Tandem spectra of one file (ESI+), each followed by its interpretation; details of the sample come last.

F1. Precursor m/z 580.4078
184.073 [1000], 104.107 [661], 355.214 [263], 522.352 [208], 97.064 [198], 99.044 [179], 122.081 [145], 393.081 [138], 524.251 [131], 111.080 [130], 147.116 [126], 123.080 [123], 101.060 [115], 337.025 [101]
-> Tentative composition C28H59N3O7P+. This scan alone may not settle the call. Estimated probability 0.72. Observed at 469 s.
Annotated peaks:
97.064 = C6H9O+
99.044 = C5H7O2+
101.060 = C5H9O2+
104.107 = C5H14NO+
111.080 = C7H11O+
122.081 = C4H12NO3+
123.080 = C8H11O+
147.116 = C11H15+
184.073 = C5H15NO4P+

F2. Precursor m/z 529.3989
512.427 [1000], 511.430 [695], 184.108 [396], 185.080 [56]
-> Tentative composition C32H53N2O4+. This scan alone may not settle the call. Some main peaks are unassigned, so the spectrum may be mixed. Observed at 471 s.

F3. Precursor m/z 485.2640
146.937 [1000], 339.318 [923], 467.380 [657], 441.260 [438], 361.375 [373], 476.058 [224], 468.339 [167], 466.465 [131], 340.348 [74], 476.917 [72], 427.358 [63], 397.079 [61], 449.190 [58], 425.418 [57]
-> Composition C23H43NaO7P+; not identified further. This scan alone may not settle the call. Some main peaks are unassigned, so the spectrum may be mixed. Observed at 472 s.

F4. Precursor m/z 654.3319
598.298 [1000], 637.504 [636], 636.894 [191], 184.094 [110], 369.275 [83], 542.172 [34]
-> Tentative composition C33H54NO8P2+. This scan alone may not settle the call. Some main peaks are unassigned, so the spectrum may be mixed. Observed at 472 s.

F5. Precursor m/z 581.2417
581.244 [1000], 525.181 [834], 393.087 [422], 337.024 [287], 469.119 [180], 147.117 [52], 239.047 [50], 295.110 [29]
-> Precursor loses C4H8 to 525.181. By mass alone: 147.117 C11H15+. Tentative formulas, best first: C29H43O8P2+, score 0.13. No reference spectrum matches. Observed at 477 s.

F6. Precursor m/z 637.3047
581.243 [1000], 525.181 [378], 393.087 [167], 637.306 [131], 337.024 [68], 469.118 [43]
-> Tentative composition C33H51O8P2+. This ion alone may not settle the call. Estimated probability 0.71. Observed at 479 s.
Annotated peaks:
337.024 = C11H15O8P2+
393.087 = C15H23O8P2+
469.118 = C21H27O8P2+
525.181 = C25H35O8P2+
581.243 = C29H43O8P2+ (loss of C4H8)
637.306 = C33H51O8P2+ (precursor)

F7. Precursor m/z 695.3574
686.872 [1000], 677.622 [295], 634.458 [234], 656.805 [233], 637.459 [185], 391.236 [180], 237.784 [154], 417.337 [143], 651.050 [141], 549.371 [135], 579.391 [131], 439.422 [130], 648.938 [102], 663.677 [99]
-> Tentative composition C35H57N2O8P2+. This ion alone may not settle the call. Some main peaks are unassigned, so the spectrum may be mixed. Observed at 484 s.

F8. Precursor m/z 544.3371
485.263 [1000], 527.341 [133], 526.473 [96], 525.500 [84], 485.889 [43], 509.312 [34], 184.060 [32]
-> Tentative composition C26H52NNaO7P+. Estimated probability 0.86. Observed at 487 s.
Annotated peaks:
485.263 = C23H43NaO7P+ (loss of C3H9N)

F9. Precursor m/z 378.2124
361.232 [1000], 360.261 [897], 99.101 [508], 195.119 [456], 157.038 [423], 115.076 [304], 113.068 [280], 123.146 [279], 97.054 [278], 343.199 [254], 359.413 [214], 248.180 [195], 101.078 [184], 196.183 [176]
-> By mass alone: 115.076 C6H11O2+. Formula: undetermined. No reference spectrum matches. Observed at 490 s.

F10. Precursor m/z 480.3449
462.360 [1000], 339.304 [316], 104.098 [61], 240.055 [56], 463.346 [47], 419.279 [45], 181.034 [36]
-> Composition C24H51NO6P+; not identified further. This scan alone may not settle the call. Some main peaks are unassigned, so the spectrum may be mixed. Observed at 493 s.

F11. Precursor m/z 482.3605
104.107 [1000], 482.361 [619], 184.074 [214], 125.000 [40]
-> Likely the lipid LPC O-16:0 (C24H52NO6P, [M+H]+). Estimated probability 0.84. Observed at 494 s.
Annotated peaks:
104.107 = C5H14NO+
184.074 = C5H15NO4P+
482.361 = C24H53NO6P+ (precursor)

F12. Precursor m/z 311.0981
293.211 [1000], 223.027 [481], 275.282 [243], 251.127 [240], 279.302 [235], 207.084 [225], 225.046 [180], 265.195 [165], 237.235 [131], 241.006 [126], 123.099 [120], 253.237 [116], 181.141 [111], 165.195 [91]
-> Reads as siloxane background ion. This scan alone may not settle the call. Estimated probability 0.93. Observed at 502 s.

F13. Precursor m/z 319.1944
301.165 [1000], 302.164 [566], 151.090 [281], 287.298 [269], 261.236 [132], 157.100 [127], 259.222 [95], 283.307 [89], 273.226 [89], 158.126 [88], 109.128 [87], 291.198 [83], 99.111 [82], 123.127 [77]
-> Tentative composition C15H28NO6+. What was isolated is the M+1 isotope of that ion. Observed at 503 s.

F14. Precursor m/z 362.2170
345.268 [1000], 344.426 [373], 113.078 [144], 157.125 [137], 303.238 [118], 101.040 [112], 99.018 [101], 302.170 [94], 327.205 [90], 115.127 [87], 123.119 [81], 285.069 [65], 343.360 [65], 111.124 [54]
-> Composition C17H32NO7+; not identified further. This scan alone may not settle the call. Some main peaks are unassigned, so the spectrum may be mixed. Observed at 507 s.

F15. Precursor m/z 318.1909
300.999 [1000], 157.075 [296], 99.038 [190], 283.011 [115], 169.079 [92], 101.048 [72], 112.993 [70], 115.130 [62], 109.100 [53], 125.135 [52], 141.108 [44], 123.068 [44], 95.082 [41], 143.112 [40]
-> Composition C15H28NO6+; not identified further. This scan alone may not settle the call. Some main peaks are unassigned, so the spectrum may be mixed. Observed at 517 s.

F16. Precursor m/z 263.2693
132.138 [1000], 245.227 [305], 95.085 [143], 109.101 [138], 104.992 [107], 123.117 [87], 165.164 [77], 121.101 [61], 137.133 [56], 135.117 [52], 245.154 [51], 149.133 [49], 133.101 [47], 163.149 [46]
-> Tentative composition C14H35N2O2+. Estimated probability 0.74. Observed at 519 s.
Annotated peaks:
95.085 = C7H11+
109.101 = C8H13+
121.101 = C9H13+
123.117 = C9H15+
132.138 = C7H18NO+
135.117 = C10H15+
137.133 = C10H17+

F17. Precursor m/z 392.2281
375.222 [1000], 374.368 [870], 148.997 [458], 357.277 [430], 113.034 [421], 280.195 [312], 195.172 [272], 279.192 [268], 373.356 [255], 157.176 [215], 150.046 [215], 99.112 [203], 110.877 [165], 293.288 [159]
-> Tentative composition C18H34NO8+. This scan alone may not settle the call. Some main peaks are unassigned, so the spectrum may be mixed. Observed at 523 s.

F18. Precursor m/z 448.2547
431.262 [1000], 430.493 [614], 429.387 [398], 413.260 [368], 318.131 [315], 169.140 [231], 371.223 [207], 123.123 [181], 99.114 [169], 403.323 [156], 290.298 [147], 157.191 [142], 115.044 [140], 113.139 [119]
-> Formula: undetermined. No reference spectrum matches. Observed at 523 s.

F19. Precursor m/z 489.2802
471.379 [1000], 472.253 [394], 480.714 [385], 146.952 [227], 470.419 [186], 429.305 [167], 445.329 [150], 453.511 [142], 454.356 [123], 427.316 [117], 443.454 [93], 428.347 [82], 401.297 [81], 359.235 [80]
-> Tentative composition C26H42NaO7+. This scan alone may not settle the call. Some main peaks are unassigned, so the spectrum may be mixed. Observed at 525 s.

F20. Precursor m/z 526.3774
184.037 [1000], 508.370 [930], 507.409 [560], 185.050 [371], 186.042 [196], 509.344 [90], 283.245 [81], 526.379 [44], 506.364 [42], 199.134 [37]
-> Tentative composition C26H55NO7P+. What was isolated is the M+2 isotope of that ion. Observed at 527 s.

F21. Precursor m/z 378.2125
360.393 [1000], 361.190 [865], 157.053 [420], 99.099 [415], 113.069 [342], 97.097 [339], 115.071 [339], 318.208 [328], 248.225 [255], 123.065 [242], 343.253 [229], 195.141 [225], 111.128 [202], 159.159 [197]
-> Tentative composition C17H32NO8+. This scan alone may not settle the call. Some main peaks are unassigned, so the spectrum may be mixed. Observed at 531 s.

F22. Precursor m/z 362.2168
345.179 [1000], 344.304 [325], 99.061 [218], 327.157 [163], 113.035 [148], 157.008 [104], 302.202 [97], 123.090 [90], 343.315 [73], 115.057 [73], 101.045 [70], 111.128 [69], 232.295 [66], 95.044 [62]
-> Composition C17H32NO7+; not identified further. This scan alone may not settle the call. Observed at 532 s.

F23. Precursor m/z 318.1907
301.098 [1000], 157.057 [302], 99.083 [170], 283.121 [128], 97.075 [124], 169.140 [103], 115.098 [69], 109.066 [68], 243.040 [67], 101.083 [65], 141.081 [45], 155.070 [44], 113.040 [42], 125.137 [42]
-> Composition C15H28NO6+; not identified further. This scan alone may not settle the call. Some main peaks are unassigned, so the spectrum may be mixed. Observed at 543 s.

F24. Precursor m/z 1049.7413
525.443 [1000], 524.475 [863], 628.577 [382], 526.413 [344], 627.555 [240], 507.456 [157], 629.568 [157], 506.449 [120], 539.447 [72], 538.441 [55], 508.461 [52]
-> Composition C52H109N2O14P2+; not identified further. What was isolated is the M+2 isotope of that ion. Observed at 550 s.

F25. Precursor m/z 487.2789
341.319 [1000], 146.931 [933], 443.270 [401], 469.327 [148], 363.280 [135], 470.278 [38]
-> Tentative composition C23H45NaO7P+. This scan alone may not settle the call. Observed at 551 s.

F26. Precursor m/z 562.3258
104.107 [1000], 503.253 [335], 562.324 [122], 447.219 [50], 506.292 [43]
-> A weak lead: LPC 18:0, C26H54NO7P, [M+K]+. Estimated probability 0.69. Observed at 552 s.
Annotated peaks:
104.107 = C5H14NO+
503.253 = C23H45KO7P+ (loss of C3H9N)
562.324 = C26H54KNO7P+ (precursor)

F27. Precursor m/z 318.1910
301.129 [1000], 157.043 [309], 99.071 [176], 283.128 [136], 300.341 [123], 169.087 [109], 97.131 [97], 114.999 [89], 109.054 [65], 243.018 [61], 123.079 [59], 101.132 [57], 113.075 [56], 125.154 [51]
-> Composition C15H28NO6+; not identified further. This scan alone may not settle the call. Some main peaks are unassigned, so the spectrum may be mixed. Observed at 565 s.

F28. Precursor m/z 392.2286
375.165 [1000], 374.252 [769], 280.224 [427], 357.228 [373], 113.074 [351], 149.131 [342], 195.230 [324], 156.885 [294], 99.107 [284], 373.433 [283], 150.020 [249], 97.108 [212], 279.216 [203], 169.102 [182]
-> Tentative composition C18H34NO8+. This scan alone may not settle the call. Some main peaks are unassigned, so the spectrum may be mixed. Observed at 567 s.

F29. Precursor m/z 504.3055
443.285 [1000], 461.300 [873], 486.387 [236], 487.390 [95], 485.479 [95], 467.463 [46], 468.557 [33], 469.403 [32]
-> Tentative composition C23H48NNaO7P+. This scan alone may not settle the call. Observed at 569 s.

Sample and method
Mass spectrometer: LTQ Velos ETD
Run type: pooled QC
Method: LC-MS/MS lipidomics positive mode
Data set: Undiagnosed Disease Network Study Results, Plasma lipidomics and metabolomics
